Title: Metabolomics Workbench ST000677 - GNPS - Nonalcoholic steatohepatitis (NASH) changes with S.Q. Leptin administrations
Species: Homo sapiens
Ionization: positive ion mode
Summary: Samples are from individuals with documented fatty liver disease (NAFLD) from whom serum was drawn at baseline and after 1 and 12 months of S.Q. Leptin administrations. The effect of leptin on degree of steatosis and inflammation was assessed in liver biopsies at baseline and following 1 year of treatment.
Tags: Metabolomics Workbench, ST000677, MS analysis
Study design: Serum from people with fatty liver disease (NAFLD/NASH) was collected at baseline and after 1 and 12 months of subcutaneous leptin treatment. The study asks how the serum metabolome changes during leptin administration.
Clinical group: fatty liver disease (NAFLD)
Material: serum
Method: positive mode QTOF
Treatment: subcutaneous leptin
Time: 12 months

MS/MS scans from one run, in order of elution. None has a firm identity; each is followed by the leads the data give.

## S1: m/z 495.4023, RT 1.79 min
{"Mz": [88.113,317.246,335.259,393.371,417.371,423.363,431.385,435.166,441.369,459.382,477.390,495.403], "i": [2.2,4.2,2.7,4.8,4.3,3.6,4.9,6.2,25.2,27.4,51.6,100.0], "label": ["","","C21H35O3+ (loss of C9H20O2)","C26H49O2+ (loss of C4H6O3)","C28H49O2+ (loss of C2H6O3)","C30H47O+ (loss of H8O4)","C29H51O2+ (loss of CH2O2 + H2O)","","C30H49O2+ (loss of 3 H2O)","C30H51O3+ (loss of 2 H2O)","C30H53O4+ (loss of H2O)","C30H55O5+ precursor"]}
Call: Likely formula C30H54O5 ([M+H]+, ion C30H55O5+). A better scan would help confirm this.

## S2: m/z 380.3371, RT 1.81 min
{"Mz": [89.061,102.128,133.086,177.113,195.122,363.311,380.337], "i": [15.7,8.1,18.3,6.0,100.0,69.3,45.5], "label": ["","","","","C8H19O5+ (loss of C12H27N)","C20H43O5+ (loss of NH3)","C20H46NO5+ precursor"]}
Call: Likely 3,6,9,12-Tetraoxatetracosan-1-ol, CCCCCCCCCCCCOCCOCCOCCOCCO or a close isomer (C20H42O5, [M+NH4]+). Likely class: Organooxygen compounds.
Candidates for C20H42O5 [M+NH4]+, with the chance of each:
- 3,6,9,12-Tetraoxatetracosan-1-ol, CCCCCCCCCCCCOCCOCCOCCOCCO: 79%
- 2-[2-[2-[2-(3-methylundecoxy)ethoxy]ethoxy]ethoxy]ethanol, CCCCCCCCC(C)CCOCCOCCOCCOCCO: 4%
- not listed: 17%

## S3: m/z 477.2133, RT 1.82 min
{"Mz": [117.011,147.020,165.031,183.042,229.002,379.108,435.169,477.213], "i": [4.0,4.7,10.3,20.2,46.3,15.4,100.0,81.3], "label": ["","C5H8O3P+","C5H10O4P+","","C5H11O6P2+","C15H25O7P2+ (loss of C7H14)","C19H33O7P2+ (loss of C3H6)","C22H39O7P2+ precursor"]}
Call: Ion formula probably C22H39O7P2+. Likely class: Benzene and substituted derivatives.

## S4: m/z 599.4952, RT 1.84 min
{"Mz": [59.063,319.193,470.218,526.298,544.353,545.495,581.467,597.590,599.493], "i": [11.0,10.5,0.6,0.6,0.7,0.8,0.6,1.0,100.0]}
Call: Ion formula probably C34H67N2O6+. Another ion of the same compound would help confirm this.

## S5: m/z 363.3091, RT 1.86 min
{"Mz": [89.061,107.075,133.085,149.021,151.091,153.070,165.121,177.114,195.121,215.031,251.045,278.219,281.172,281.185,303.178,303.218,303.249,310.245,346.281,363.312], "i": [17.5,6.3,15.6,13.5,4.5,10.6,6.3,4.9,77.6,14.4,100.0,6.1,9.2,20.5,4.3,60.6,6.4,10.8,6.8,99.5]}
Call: Composition C20H43O5+; not identified further.

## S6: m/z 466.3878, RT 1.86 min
{"Mz": [235.148,236.150,261.258,279.227,305.239,319.265,331.147,332.145,343.260,377.324,385.338,385.353,387.324,389.339,395.320,403.355,413.338,431.350,448.333,449.358,466.385], "i": [8.4,9.9,5.0,7.2,4.6,6.0,4.8,4.0,4.8,5.1,7.2,4.3,5.1,34.7,11.1,87.8,90.9,91.4,4.6,100.0,77.1], "label": ["C18H19+","","C19H33+","","","C21H35O2+ (loss of C7H17NO2)","","","","","","","C26H43O2+ (loss of C2H9NO2)","C26H45O2+ (loss of C2H7NO2)","","C27H47O2+ (loss of CH5NO2)","C28H45O2+ (loss of 2 H2O + NH3)","C28H47O3+ (loss of H2O + NH3)","","C28H49O4+ (loss of NH3)","C28H52NO4+ precursor"]}
Call: A weak lead: FA 28:4;O2, C28H48O4, [M+NH4]+.

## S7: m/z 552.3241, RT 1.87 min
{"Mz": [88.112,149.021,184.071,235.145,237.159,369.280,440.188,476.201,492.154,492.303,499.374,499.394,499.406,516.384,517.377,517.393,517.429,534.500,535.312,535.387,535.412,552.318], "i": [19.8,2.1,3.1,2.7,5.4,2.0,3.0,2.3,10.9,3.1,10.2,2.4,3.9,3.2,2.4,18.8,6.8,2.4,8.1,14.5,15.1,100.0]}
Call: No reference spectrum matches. No formula scored well. Neutral losses: C2H4O2 to 492.303. Low-mass fragments fit 88.112 C5H14N+.

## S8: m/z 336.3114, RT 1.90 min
{"Mz": [89.060,133.087,151.096,319.285,336.311], "i": [22.5,8.2,100.0,52.7,36.3], "label": ["","","C6H15O4+ (loss of C12H27N)","C18H39O4+ (loss of NH3)","C18H42NO4+ precursor"]}
Call: Tentatively Triethylene Glycol Monododecyl Ether, CCCCCCCCCCCCOCCOCCOCCO or a related isomer (C18H38O4, [M+NH4]+). Likely class: Organooxygen compounds.
Candidates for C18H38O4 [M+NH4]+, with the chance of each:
- Triethylene Glycol Monododecyl Ether, CCCCCCCCCCCCOCCOCCOCCO: 70%
- 2-[2-[2-(10-methylundecoxy)ethoxy]ethoxy]ethanol, CC(C)CCCCCCCCCOCCOCCOCCO: 6%
- 2-[2-[2-(3-methylundecoxy)ethoxy]ethoxy]ethanol, CCCCCCCCC(C)CCOCCOCCOCCO: 5%
- 2-[2-[2-(9-methylundecoxy)ethoxy]ethoxy]ethanol, CCC(C)CCCCCCCCOCCOCCOCCO: 4%
- 2-[2-[2-(5-methylundecoxy)ethoxy]ethoxy]ethanol, CCCCCCC(C)CCCCOCCOCCOCCO: 3%
- not listed: 12%

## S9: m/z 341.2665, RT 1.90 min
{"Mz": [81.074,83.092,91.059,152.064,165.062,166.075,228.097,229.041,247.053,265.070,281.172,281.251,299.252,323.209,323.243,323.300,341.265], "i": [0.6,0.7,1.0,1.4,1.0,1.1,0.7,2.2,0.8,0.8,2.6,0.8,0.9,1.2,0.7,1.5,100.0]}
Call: Composition C18H38NaO4+; not identified further. Another ion of the same compound would help confirm this.

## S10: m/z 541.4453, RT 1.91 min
{"Mz": [163.108,219.175,263.236,281.249,299.254,301.142,317.264,459.432,469.399,470.413,481.172,483.357,487.401,487.422,488.411,505.426,506.426,523.407,523.437,524.410,524.431,524.452], "i": [7.0,50.3,12.8,37.8,14.5,8.9,11.9,9.2,6.1,8.8,7.3,6.8,11.5,6.3,21.9,100.0,44.7,13.8,86.8,6.3,15.2,10.0], "label": ["","C15H23O+","C18H31O+","C18H33O2+","","","","","","","","","C28H55O6+ (loss of C4H6)","","","C32H57O4+ (loss of 2 H2O)","","","C32H59O5+ (loss of H2O)","","",""]}
Call: Likely formula C32H60O6 ([M+H]+, ion C32H61O6+). A better scan would help confirm this.

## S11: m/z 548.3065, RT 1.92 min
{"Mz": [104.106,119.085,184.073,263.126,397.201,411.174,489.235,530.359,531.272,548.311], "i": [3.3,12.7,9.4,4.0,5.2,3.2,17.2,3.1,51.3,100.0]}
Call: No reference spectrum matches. No formula scored well. Neutral losses: C3H9N to 489.235. Low-mass fragments fit 119.085 C9H11+, 104.106 C5H14NO+.

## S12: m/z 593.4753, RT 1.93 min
{"Mz": [277.212,279.233,280.239,387.375,389.335,391.351,401.337,403.349,435.345,461.363,475.381,521.430,522.438,533.342,533.375,539.422,557.453,558.460,575.465,576.466,576.506,593.473], "i": [3.1,7.5,3.5,2.4,6.8,3.0,4.2,6.0,4.4,6.2,3.7,6.3,4.4,15.8,3.7,2.8,40.2,19.1,55.3,8.6,3.5,100.0], "label": ["","C18H31O2+","","","","","","","C27H47O4+ (loss of C9H18O2)","C29H49O4+ (loss of C7H16O2)","","","","","","","C36H61O4+ (loss of 2 H2O)","C36H62O4+•","C36H63O5+ (loss of H2O)","","","C36H65O6+ precursor"]}
Call: Composition C36H65O6+; not identified further. A better scan would help confirm this.

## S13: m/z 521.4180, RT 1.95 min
{"Mz": [184.075,213.055,259.013,401.197,405.369,448.192,465.178,467.386,485.392,503.406,504.259,510.347,521.416], "i": [5.8,4.0,8.1,11.4,4.0,4.4,22.1,19.3,10.6,78.7,21.0,4.1,100.0], "label": ["","","","","C27H49O2+ (loss of C5H8O3)","","","C32H51O2+ (loss of 3 H2O)","","C32H55O4+ (loss of H2O)","","","C32H57O5+ precursor"]}
Call: Ion formula probably C32H57O5+.
Candidates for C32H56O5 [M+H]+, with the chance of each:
- CCCCCCCCOC(=O)CCC(C)C1CCC2C3C(O)CC4CC(O)CCC4(C)C3CC(O)C12C: 25%
- not listed: 75%

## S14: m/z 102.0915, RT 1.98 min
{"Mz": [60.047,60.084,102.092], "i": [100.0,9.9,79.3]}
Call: Ion formula probably C5H12NO+.

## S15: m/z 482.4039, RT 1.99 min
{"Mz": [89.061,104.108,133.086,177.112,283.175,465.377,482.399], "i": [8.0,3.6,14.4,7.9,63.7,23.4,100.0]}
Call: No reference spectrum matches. No formula scored well. Neutral losses: NH3 to 465.377. Low-mass fragments fit 104.108 C5H14NO+.
